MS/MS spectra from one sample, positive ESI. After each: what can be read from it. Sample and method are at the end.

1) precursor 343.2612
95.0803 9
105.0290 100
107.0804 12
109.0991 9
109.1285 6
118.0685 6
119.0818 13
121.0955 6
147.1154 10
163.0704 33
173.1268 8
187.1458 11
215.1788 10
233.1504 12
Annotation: Small ions: 147.1154 C11H15+, 121.0955 C4H13N2O2+. Observed at 5.9 min.

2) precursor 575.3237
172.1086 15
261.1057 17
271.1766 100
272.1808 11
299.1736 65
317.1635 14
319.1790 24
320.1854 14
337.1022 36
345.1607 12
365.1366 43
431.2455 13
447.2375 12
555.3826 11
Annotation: No annotation. Observed at 5.9 min.

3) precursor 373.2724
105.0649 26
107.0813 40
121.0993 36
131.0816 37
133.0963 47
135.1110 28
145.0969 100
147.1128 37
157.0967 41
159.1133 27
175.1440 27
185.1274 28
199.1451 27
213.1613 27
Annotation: Composition C24H37O3+; not identified further. Some main peaks are unassigned, so the spectrum may be mixed. Observed at 5.9 min.

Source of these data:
Sample origin: Mus musculus
MS platform: maXis
This injection: material: feces; strain: C57BL/6NHsd
Study: Letrozole Treated Mice Fecal Metabolome
Accession: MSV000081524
